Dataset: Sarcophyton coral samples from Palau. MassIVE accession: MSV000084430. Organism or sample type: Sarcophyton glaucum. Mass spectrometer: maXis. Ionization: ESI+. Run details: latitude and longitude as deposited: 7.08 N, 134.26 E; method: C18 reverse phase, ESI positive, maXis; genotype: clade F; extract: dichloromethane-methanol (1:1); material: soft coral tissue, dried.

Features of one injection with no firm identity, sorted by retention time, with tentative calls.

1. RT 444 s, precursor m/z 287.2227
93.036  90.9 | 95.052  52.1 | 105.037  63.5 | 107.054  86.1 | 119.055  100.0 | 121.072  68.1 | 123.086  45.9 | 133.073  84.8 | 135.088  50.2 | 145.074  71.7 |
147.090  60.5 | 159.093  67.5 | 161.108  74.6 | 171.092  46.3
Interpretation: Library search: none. No formula scored well. Fragments with one fitting formula: 171.092 C11H11N2+, 161.108 C10H13N2+.

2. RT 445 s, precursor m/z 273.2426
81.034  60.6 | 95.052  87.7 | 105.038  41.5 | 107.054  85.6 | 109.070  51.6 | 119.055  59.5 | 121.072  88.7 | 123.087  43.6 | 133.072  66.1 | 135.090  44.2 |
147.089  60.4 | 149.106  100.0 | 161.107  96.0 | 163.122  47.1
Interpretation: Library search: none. No formula scored well.

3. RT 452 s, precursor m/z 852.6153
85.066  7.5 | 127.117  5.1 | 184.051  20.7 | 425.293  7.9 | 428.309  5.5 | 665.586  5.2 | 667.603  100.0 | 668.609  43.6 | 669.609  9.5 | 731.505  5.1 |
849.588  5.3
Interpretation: Ion formula probably C48H87NO9P+. (p = 0.52).
Annotated peaks: 85.066 C5H9O+; 667.603 C45H79O3+

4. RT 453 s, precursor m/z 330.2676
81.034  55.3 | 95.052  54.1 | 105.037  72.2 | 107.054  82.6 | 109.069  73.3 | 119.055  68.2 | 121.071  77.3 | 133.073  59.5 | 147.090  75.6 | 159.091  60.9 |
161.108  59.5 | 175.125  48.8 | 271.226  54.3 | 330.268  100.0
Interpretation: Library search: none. No formula scored well. Fragments with one fitting formula: 161.108 C10H13N2+, 81.034 C5H5O+.

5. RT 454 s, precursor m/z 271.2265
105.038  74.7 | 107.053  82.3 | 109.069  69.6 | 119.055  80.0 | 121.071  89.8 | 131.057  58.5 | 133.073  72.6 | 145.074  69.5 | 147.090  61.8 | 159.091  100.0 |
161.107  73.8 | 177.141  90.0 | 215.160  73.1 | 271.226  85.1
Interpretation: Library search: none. No formula scored well.

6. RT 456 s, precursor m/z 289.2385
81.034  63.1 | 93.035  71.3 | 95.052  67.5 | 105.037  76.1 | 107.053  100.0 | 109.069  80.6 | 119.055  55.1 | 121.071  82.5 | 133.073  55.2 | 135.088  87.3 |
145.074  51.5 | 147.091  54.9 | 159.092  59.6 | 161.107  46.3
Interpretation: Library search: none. No formula scored well. Fragments with one fitting formula: 161.107 C10H13N2+, 159.092 C10H11N2+, 81.034 C5H5O+.

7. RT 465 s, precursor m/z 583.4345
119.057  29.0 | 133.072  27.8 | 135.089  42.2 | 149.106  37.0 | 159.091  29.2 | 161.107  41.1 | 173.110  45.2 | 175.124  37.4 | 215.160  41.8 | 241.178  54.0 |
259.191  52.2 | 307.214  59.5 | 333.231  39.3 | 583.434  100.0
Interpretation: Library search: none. No formula scored well. Fragments with one fitting formula: 159.091 C10H11N2+.

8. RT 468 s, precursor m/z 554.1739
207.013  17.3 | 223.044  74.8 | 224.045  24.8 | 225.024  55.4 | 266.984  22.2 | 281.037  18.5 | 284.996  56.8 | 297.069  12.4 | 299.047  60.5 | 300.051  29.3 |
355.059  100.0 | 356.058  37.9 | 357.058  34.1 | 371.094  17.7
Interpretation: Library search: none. No formula scored well.

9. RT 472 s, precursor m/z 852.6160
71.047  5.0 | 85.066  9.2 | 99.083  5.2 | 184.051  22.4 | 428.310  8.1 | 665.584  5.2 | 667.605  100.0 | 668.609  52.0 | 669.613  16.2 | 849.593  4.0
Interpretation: Ion formula probably C48H87NO9P+. (p = 0.52).
Annotated peaks: 665.584 C38H82O6P+; 667.605 C45H79O3+; 668.609 C41H83NO3P+

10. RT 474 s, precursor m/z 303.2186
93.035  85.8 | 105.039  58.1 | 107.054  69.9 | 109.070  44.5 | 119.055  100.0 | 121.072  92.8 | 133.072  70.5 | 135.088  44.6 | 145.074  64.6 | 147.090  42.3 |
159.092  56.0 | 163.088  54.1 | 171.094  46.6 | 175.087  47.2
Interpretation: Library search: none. No formula scored well. Fragments with one fitting formula: 159.092 C10H11N2+.

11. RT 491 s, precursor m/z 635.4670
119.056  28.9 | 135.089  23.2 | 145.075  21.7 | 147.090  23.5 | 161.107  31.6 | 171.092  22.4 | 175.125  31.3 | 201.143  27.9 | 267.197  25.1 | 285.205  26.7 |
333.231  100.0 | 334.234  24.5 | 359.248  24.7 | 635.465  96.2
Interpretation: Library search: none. No formula scored well. Fragments with one fitting formula: 161.107 C10H13N2+.

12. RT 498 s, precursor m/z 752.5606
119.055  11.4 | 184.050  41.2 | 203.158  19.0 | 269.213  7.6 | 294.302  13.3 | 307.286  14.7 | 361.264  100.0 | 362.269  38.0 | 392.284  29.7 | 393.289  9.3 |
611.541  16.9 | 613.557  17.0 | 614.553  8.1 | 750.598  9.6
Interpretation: Tentatively the lipid PE O-38:5 (C43H78NO7P, [M+H]+). A better scan would help confirm this. (p = 0.69).
Annotated peaks: 611.541 C41H71O3+; 613.557 C41H73O3+; 614.553 C40H72NO3+

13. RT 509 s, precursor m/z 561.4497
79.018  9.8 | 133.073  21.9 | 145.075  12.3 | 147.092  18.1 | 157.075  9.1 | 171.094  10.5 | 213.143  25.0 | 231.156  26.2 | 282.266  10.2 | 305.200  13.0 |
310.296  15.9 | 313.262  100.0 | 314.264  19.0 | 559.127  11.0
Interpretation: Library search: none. No formula scored well. Fragments with one fitting formula: 147.092 C9H11N2+, 79.018 C5H3O+.

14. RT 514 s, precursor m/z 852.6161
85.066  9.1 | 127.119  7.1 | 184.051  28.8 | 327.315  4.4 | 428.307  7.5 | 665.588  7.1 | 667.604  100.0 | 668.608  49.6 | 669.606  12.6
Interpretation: Ion formula probably C48H87NO9P+. (p = 0.52).
Annotated peaks: 85.066 C5H9O+; 665.588 C45H77O3+; 667.604 C45H79O3+

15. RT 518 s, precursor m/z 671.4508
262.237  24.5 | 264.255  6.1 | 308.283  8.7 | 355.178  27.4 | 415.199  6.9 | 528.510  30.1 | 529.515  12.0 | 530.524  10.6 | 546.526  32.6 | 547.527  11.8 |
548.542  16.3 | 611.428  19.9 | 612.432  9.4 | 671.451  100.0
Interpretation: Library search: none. No formula scored well. Losses from the precursor: C2H4O2 to 611.428.

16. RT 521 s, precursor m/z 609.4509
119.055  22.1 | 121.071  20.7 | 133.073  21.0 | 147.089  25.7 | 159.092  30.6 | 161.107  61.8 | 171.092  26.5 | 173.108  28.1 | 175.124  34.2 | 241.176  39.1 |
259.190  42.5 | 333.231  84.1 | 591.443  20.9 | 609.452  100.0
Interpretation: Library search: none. No formula scored well. Fragments with one fitting formula: 161.107 C10H13N2+, 159.092 C10H11N2+.

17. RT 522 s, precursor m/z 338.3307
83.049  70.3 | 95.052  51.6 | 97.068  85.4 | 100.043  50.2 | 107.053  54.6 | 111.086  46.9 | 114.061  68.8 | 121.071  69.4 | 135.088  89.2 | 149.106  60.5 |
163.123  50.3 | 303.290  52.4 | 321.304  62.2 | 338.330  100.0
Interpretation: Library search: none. No formula scored well. Losses from the precursor: NH3 to 321.304. Fragments with one fitting formula: 83.049 C5H7O+.

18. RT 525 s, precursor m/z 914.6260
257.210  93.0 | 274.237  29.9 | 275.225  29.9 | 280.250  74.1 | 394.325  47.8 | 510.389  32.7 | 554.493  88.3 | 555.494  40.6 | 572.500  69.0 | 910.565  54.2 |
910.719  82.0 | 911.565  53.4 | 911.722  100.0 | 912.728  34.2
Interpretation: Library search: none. No formula scored well.

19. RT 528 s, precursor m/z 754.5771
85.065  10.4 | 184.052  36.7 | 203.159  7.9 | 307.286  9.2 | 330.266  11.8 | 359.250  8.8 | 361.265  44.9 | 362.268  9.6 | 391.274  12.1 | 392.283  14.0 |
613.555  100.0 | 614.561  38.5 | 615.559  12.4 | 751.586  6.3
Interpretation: Ion formula probably C43H81NO7P+. (p = 0.52).
Annotated peaks: 85.065 C5H9O+; 613.555 C41H73O3+

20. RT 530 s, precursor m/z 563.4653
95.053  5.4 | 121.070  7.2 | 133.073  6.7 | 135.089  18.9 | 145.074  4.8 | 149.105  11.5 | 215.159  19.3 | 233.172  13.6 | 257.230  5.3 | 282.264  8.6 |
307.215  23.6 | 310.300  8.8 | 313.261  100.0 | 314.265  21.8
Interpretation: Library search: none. Ranked ion formulas (unconfirmed): C30H63N2O7+ 0.52.

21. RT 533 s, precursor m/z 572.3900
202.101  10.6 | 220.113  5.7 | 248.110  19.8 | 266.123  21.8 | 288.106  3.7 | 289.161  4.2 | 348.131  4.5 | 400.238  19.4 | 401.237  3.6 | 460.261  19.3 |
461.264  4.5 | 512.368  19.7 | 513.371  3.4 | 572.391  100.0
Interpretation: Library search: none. No formula scored well. Losses from the precursor: C2H4O2 to 512.368.

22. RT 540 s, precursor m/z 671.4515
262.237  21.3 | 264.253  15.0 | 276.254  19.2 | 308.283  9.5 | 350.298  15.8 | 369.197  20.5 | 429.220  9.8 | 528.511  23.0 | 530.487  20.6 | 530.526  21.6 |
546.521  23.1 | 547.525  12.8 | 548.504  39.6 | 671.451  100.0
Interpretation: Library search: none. No formula scored well.

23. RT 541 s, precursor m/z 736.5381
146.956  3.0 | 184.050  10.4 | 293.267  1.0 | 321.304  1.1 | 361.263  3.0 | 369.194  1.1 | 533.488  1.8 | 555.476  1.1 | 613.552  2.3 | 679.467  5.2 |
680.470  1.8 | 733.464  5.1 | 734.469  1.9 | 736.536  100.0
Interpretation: Ion formula probably C40H75NNaO9+. This ion alone may not settle the call.

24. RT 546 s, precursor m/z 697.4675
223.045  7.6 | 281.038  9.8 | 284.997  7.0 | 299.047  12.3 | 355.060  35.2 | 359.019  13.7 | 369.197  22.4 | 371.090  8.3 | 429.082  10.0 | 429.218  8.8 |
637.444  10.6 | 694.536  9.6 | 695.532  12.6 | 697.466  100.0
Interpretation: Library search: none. Ranked ion formulas (unconfirmed): C34H69N2O10S+ 0.10. Losses from the precursor: C2H4O2 to 637.444.

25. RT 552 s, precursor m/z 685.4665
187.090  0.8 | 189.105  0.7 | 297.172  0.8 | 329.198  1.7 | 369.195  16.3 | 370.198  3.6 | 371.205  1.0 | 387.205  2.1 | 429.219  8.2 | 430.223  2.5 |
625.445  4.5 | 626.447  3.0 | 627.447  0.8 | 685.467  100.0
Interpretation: Ion formula probably C39H66NaO8+. A better scan would help confirm this.

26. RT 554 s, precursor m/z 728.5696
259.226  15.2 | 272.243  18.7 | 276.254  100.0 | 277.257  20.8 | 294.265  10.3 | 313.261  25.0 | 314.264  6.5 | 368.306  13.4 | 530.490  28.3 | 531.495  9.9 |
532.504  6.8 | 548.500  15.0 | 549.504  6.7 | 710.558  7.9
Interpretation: Probably HexCer 35:2;O3, C41H77NO9, as [M+H]+. A better scan would help confirm this. (p = 0.83).
Annotated peaks: 259.226 C15H31O3+; 276.254 C15H34NO3+; 710.558 C41H76NO8+ (loss of H2O)

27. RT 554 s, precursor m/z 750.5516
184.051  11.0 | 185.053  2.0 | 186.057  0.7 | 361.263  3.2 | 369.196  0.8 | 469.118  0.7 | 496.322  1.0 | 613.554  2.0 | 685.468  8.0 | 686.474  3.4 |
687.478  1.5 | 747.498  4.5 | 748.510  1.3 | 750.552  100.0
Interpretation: Ion formula probably C41H77NNaO9+. This ion alone may not settle the call.

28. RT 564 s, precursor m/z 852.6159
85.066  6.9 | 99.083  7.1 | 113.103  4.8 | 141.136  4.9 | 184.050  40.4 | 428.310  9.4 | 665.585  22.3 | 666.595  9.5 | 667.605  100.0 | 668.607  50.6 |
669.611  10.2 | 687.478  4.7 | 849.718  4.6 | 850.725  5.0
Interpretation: Ion formula probably C48H87NO9P+. (p = 0.52).
Annotated peaks: 666.595 C41H81NO3P+; 667.605 C45H79O3+

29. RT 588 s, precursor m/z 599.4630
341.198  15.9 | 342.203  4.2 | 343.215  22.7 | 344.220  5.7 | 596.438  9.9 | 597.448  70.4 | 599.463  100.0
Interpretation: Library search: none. Ranked ion formulas (unconfirmed): C33H63N2O7+ 0.51. If right, neutral C33H62N2O7, [M+H]+.
